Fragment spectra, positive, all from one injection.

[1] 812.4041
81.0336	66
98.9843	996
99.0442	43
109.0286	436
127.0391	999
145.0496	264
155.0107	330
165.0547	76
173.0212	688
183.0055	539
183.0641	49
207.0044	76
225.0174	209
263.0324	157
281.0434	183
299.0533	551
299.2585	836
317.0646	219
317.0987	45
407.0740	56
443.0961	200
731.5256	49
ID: Tentative composition C33H67NO19P+. Estimated probability 0.51. Elutes at 271 s.
Assigned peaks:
  m/z 81.0336 C5H5O+
  m/z 98.9843 H4O4P+
  m/z 99.0442 C5H7O2+
  m/z 109.0286 C6H5O2+
  m/z 127.0391 C6H7O3+
  m/z 145.0496 C6H9O4+
  m/z 155.0107 C3H8O5P+
  m/z 165.0547 C9H9O3+
  m/z 173.0212 C3H10O6P+
  m/z 183.0055 C4H8O6P+
  m/z 207.0044 C6H8O6P+
  m/z 263.0324 C9H12O7P+
  m/z 299.0533 C9H16O9P+
  m/z 299.2585 C18H35O3+
  m/z 317.0987 C10H22O9P+
  m/z 407.0740 C15H20O11P+
Chance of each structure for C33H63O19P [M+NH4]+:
  CCC(C)CCCCCCCCCCC(=O)OCC(O)COP(=O)(O)OCC(O)COC1OC(COC2OC(CO)C(O)C(O)C2O)C(O)C(O)C1O (0.16)
  not listed (0.84)

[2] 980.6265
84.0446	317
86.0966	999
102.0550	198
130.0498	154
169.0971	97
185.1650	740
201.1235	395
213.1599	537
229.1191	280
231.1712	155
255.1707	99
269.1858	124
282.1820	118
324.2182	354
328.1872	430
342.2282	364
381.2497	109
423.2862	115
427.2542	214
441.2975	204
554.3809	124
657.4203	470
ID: Tentatively CC(C)CCCCCCC1CC(=O)NC(CCC(=O)O)C(=O)NC(CC(C)C)C(=O)NC(CC(C)C)C(=O)NC(C(C)C)C(=O)NC(CC(=O)O)C(=O)NC(CC(C)C)C(=O)NC(C(C)C)C(=O)O1 or a related isomer (C49H85N7O13, [M+H]+). Estimated probability 0.52. Elutes at 336 s.
Assigned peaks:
  m/z 84.0446 C4H6NO+
  m/z 86.0966 C5H12N+
  m/z 102.0550 C4H8NO2+
  m/z 130.0498 C5H8NO3+
  m/z 169.0971 C8H13N2O2+
  m/z 185.1650 C10H21N2O+
  m/z 201.1235 C9H17N2O3+
  m/z 213.1599 C11H21N2O2+
  m/z 231.1712 C11H23N2O3+
  m/z 255.1707 C13H23N2O3+
  m/z 269.1858 C14H25N2O3+
  m/z 282.1820 C14H24N3O3+

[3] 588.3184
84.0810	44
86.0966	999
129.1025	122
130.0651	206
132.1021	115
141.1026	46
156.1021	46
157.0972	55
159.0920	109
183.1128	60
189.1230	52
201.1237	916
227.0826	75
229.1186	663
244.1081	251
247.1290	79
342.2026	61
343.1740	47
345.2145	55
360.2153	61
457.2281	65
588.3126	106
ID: Fragments with one fitting formula: 159.0920 C10H11N2+, 132.1021 C6H14NO2+, 130.0651 C9H8N+, 129.1025 C6H13N2O+, 86.0966 C5H12N+. Commonly read as 130.0651 (indole methylene), 86.0966 (leucine or isoleucine immonium), though other structures fit. Tentative formulas, best first: C33H42N5O5+ (97% of fragment height). Elutes at 174 s.

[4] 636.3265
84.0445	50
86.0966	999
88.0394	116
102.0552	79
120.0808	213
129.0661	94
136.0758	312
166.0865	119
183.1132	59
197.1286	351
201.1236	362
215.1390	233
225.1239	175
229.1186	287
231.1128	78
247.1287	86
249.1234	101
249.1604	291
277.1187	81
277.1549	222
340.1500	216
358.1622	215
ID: Fragments with one fitting formula: 136.0758 C8H10NO+, 129.0661 C5H9N2O2+, 120.0808 C8H10N+, 102.0552 C4H8NO2+, 88.0394 C3H6NO2+, 86.0966 C5H12N+, 84.0445 C4H6NO+. Commonly read as 136.0758 (tyrosine immonium), 120.0808 (phenylalanine immonium), 86.0966 (leucine or isoleucine immonium), though other structures fit. Elutes at 189 s.

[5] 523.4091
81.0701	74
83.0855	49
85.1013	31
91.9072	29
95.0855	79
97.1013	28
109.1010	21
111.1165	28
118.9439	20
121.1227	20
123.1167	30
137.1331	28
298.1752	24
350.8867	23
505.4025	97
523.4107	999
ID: Fragments with one fitting formula: 137.1331 C10H17+, 123.1167 C9H15+, 111.1165 C8H15+, 109.1010 C8H13+, 97.1013 C7H13+, 95.0855 C7H11+, 85.1013 C6H13+, 83.0855 C6H11+, 81.0701 C6H9+. Tentative formulas, best first: C30H55N2O5+ (73% of fragment height). Elutes at 371 s.

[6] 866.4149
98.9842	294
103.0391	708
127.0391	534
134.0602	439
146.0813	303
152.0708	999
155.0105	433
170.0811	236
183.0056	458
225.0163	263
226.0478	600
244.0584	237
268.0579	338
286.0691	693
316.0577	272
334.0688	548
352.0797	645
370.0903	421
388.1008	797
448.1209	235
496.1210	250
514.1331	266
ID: Fragments with one fitting formula: 152.0708 C8H10NO2+, 146.0813 C6H12NO3+, 127.0391 C6H7O3+, 103.0391 C4H7O3+. Elutes at 272 s.

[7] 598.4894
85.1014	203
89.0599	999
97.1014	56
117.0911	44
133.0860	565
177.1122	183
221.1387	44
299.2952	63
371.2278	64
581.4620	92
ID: Tentatively CCCCCCCCCCCCCCCOCCOCCOCCOCCOCCOCCOCCOCCO or a related isomer (C31H64O9, [M+NH4]+). Estimated probability 0.68. Elutes at 348 s.
Assigned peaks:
  m/z 85.1014 C6H13+
  m/z 97.1014 C7H13+
  m/z 117.0911 C6H13O2+
  m/z 299.2952 C19H39O2+
  m/z 371.2278 C16H35O9+
  m/z 581.4620 C31H65O9+ (NH3 lost)
Chance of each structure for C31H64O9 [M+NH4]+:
  CCCCCCCCCCCCCCCOCCOCCOCCOCCOCCOCCOCCOCCO (0.68)
  not listed (0.32)

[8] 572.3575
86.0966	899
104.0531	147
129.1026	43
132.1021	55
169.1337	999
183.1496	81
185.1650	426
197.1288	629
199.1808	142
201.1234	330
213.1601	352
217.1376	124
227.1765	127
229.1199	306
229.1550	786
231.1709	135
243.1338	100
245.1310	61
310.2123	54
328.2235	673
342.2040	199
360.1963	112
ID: Fragments with one fitting formula: 132.1021 C6H14NO2+, 86.0966 C5H12N+. Commonly read as 86.0966 (leucine or isoleucine immonium), though other structures fit. Elutes at 178 s.

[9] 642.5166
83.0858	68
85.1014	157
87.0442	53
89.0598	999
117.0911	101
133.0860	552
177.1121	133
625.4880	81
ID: Likely formula C33H68O10 ([M+NH4]+, ion C33H72NO10+). A better scan would help confirm this. Estimated probability 0.90. Elutes at 348 s.
Assigned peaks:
  m/z 83.0858 C6H11+
  m/z 85.1014 C6H13+
  m/z 87.0442 C4H7O2+
  m/z 89.0598 C4H9O2+
  m/z 117.0911 C6H13O2+
  m/z 133.0860 C6H13O3+
  m/z 177.1121 C8H17O4+
  m/z 625.4880 C33H69O10+ (NH3 lost)
Chance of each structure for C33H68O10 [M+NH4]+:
  CCCCCCCCCCCCCCCOCCOCCOCCOCCOCCOCCOCCOCCOCCO (0.41)
  not listed (0.59)

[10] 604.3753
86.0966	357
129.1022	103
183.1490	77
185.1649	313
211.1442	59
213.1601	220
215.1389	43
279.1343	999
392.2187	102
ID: Fragments with one fitting formula: 86.0966 C5H12N+. Commonly read as 86.0966 (leucine or isoleucine immonium), though other structures fit. Tentative formulas, best first: C36H50N3O5+ (82% of fragment height). Elutes at 170 s.

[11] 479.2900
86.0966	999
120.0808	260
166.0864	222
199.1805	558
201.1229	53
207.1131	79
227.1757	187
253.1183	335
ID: Tentative formulas, best first: C29H39N2O4+ (92% of fragment height). The first would be C29H38N2O4 as [M+H]+. Under C29H39N2O4+: main product ions: 253.1183 C12H17N2O4+, 227.1757 C12H23N2O2+, 207.1131 C11H15N2O2+, 201.1229 C9H17N2O3+, 199.1805 C11H23N2O+, 166.0864 C9H12NO2+, 120.0808 C8H10N+, 86.0966 C5H12N+. Elutes at 168 s.

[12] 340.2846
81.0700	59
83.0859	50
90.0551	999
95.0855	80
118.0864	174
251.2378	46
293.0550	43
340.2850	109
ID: Tentatively the lipid FA 17:1 amide of alanine (C20H37NO3, [M+H]+). Estimated probability 0.64. Elutes at 295 s.
Assigned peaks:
  m/z 81.0700 C6H9+
  m/z 83.0859 C6H11+
  m/z 90.0551 C3H8NO2+
  m/z 95.0855 C7H11+
  m/z 118.0864 C5H12NO2+
  m/z 251.2378 C17H31O+ (C3H7NO2 lost)
  m/z 340.2850 C20H38NO3+ precursor

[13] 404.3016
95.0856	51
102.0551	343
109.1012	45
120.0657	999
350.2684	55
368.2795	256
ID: Likely formula C21H41NO6 ([M+H]+, ion C21H42NO6+). Estimated probability 0.86. Elutes at 235 s.
Assigned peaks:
  m/z 95.0856 C7H11+
  m/z 102.0551 C4H8NO2+
  m/z 109.1012 C8H13+
  m/z 120.0657 C4H10NO3+
  m/z 350.2684 C21H36NO3+ (3 H2O lost)
  m/z 368.2795 C21H38NO4+ (2 H2O lost)

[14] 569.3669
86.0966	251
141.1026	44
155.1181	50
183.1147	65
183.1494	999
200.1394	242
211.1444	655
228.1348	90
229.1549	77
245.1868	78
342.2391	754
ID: Tentative formulas, best first: C27H49N6O7+ (89% of fragment height). The first would be C27H48N6O7 as [M+H]+. Under C27H49N6O7+: main product ions: 342.2391 C17H32N3O4+, 245.1868 C12H25N2O3+, 229.1549 C11H21N2O3+, 228.1348 C10H18N3O3+, 211.1444 C11H19N2O2+, 200.1394 C9H18N3O2+, 183.1494 C10H19N2O+, 155.1181 C8H15N2O+, 141.1026 C7H13N2O+, 86.0966 C5H12N+. Elutes at 177 s.

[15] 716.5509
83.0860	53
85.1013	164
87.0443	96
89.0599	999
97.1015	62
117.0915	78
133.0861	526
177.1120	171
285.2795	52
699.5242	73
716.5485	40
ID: Tentatively CCCCCCCCCCCCCCOCCOCCOCCOCCOCCOCCOCCOCCOCCOCCOCCO or a related isomer (C36H74O12, [M+NH4]+). Estimated probability 0.69. Elutes at 340 s.
Assigned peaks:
  m/z 83.0860 C6H11+
  m/z 85.1013 C6H13+
  m/z 87.0443 C4H7O2+
  m/z 89.0599 C4H9O2+
  m/z 97.1015 C7H13+
  m/z 117.0915 C6H13O2+
  m/z 133.0861 C6H13O3+
  m/z 177.1120 C8H17O4+
  m/z 285.2795 C18H37O2+
  m/z 699.5242 C36H75O12+ (NH3 lost)
  m/z 716.5485 C36H78NO12+ precursor
Chance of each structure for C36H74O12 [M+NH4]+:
  CCCCCCCCCCCCCCOCCOCCOCCOCCOCCOCCOCCOCCOCCOCCOCCO (0.69)
  not listed (0.31)

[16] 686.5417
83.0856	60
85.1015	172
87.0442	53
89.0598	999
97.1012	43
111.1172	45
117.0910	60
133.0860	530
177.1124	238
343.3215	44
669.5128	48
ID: Tentatively CCCCCCCCCCCCCCCOCCOCCOCCOCCOCCOCCOCCOCCOCCOCCO or a related isomer (C35H72O11, [M+NH4]+). Class: Organooxygen compounds. Estimated probability 0.63. Elutes at 347 s.
Assigned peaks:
  m/z 83.0856 C6H11+
  m/z 85.1015 C6H13+
  m/z 87.0442 C4H7O2+
  m/z 89.0598 C4H9O2+
  m/z 97.1012 C7H13+
  m/z 111.1172 C8H15+
  m/z 117.0910 C6H13O2+
  m/z 133.0860 C6H13O3+
  m/z 177.1124 C8H17O4+
  m/z 343.3215 C21H43O3+
  m/z 669.5128 C35H73O11+ (NH3 lost)
Chance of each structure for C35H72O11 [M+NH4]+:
  CCCCCCCCCCCCCCCOCCOCCOCCOCCOCCOCCOCCOCCOCCOCCO (0.63)
  not listed (0.37)

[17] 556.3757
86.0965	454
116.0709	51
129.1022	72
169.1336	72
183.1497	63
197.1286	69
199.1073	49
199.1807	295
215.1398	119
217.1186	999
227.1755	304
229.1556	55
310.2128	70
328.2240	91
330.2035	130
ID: Fragments with one fitting formula: 116.0709 C5H10NO2+, 86.0965 C5H12N+. Commonly read as 86.0965 (leucine or isoleucine immonium), though other structures fit. Tentative formulas, best first: C32H50N3O5+ (100% of fragment height). Elutes at 168 s.

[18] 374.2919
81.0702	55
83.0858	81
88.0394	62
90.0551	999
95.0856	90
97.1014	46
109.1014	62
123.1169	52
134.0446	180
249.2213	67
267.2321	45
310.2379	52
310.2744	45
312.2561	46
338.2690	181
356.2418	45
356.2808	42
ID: Likely formula C20H39NO5 ([M+H]+, ion C20H40NO5+). A better scan would help confirm this. Estimated probability 0.82. Elutes at 248 s.
Assigned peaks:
  m/z 81.0702 C6H9+
  m/z 83.0858 C6H11+
  m/z 88.0394 C3H6NO2+
  m/z 90.0551 C3H8NO2+
  m/z 95.0856 C7H11+
  m/z 97.1014 C7H13+
  m/z 109.1014 C8H13+
  m/z 123.1169 C9H15+
  m/z 134.0446 C4H8NO4+
  m/z 249.2213 C17H29O+ (C3H11NO4 lost)
  m/z 267.2321 C17H31O2+ (C3H9NO3 lost)
  m/z 310.2379 C18H32NO3+ (C2H8O2 lost)
  m/z 310.2744 C19H36NO2+ (CH2O2 + H2O lost)
  m/z 338.2690 C20H36NO3+ (2 H2O lost)
  m/z 356.2808 C20H38NO4+ (H2O lost)

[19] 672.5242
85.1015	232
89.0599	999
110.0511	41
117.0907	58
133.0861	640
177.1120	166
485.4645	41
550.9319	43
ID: Tentatively CCCCCCCCCCCCCCOCCOCCOCCOCCOCCOCCOCCOCCOCCOCCO or a related isomer (C34H70O11, [M+NH4]+). Estimated probability 0.56. Elutes at 341 s.
Assigned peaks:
  m/z 85.1015 C6H13+
  m/z 89.0599 C4H9O2+
  m/z 117.0907 C6H13O2+
  m/z 133.0861 C6H13O3+
  m/z 177.1120 C8H17O4+
Chance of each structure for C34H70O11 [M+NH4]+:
  CCCCCCCCCCCCCCOCCOCCOCCOCCOCCOCCOCCOCCOCCOCCO (0.56)
  not listed (0.44)

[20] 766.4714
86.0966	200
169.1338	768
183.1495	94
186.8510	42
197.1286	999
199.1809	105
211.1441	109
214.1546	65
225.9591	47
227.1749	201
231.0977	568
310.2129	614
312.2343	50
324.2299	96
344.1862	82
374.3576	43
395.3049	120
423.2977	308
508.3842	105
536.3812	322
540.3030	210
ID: Fragments with one fitting formula: 169.1338 C9H17N2O+, 86.0966 C5H12N+. Commonly read as 86.0966 (leucine or isoleucine immonium), though other structures fit. Elutes at 176 s.

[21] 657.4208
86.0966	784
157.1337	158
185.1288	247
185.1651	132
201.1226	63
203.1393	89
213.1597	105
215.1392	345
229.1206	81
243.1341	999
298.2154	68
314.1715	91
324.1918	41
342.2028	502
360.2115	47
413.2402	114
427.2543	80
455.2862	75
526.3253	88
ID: Tentative composition C31H57N6O9+. Estimated probability 0.51. Elutes at 186 s.
Assigned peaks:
  m/z 86.0966 C5H12N+
  m/z 157.1337 C8H17N2O+
  m/z 185.1288 C9H17N2O2+
  m/z 185.1651 C10H21N2O+
  m/z 203.1393 C9H19N2O3+
  m/z 213.1597 C11H21N2O2+
  m/z 215.1392 C10H19N2O3+
  m/z 229.1206 C11H13N6+
  m/z 243.1341 C11H19N2O4+
  m/z 314.1715 C14H24N3O5+
  m/z 324.1918 C16H26N3O4+
  m/z 342.2028 C16H28N3O5+
  m/z 413.2402 C19H33N4O6+
  m/z 427.2543 C20H35N4O6+
  m/z 455.2862 C22H39N4O6+

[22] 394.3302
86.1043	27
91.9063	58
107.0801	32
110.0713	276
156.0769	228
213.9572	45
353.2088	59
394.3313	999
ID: The ion is C22H45NNaO3+. Another ion of the same compound would help confirm this. Elutes at 319 s.

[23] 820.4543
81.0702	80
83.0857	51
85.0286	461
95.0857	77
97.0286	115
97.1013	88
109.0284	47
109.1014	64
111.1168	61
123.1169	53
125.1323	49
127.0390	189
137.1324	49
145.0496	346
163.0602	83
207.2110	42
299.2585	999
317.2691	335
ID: Tentative composition C36H70NO19+. Estimated probability 0.69. Elutes at 280 s.
Assigned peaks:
  m/z 81.0702 C6H9+
  m/z 83.0857 C6H11+
  m/z 85.0286 C4H5O2+
  m/z 95.0857 C7H11+
  m/z 97.0286 C5H5O2+
  m/z 97.1013 C7H13+
  m/z 109.0284 C6H5O2+
  m/z 109.1014 C8H13+
  m/z 111.1168 C8H15+
  m/z 123.1169 C9H15+
  m/z 125.1323 C9H17+
  m/z 127.0390 C6H7O3+
  m/z 137.1324 C10H17+
  m/z 145.0496 C6H9O4+
  m/z 163.0602 C6H11O5+
  m/z 207.2110 C15H27+
  m/z 299.2585 C18H35O3+
  m/z 317.2691 C18H37O4+

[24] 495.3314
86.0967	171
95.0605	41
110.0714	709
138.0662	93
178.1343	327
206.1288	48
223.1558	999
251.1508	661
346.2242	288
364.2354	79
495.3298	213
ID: Likely formula C24H42N6O5 ([M+H]+, ion C24H43N6O5+). Estimated probability 0.83. Elutes at 218 s.
Assigned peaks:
  m/z 86.0967 C5H12N+
  m/z 95.0605 C5H7N2+
  m/z 110.0714 C5H8N3+
  m/z 138.0662 C6H8N3O+
  m/z 178.1343 C10H16N3+
  m/z 206.1288 C11H16N3O+
  m/z 223.1558 C11H19N4O+
  m/z 251.1508 C12H19N4O2+
  m/z 346.2242 C18H28N5O2+ (C6H15NO3 lost)
  m/z 364.2354 C18H30N5O3+ (C6H13NO2 lost)
  m/z 495.3298 C24H43N6O5+ precursor

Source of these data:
Organism: Bacillus subtilis
Mass spectrometer: Q Exactive
Preparation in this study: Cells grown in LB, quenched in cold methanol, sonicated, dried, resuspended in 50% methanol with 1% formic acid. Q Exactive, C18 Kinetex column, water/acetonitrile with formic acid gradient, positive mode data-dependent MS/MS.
Study: Bacillus-Fungus interaction IV
Keywords: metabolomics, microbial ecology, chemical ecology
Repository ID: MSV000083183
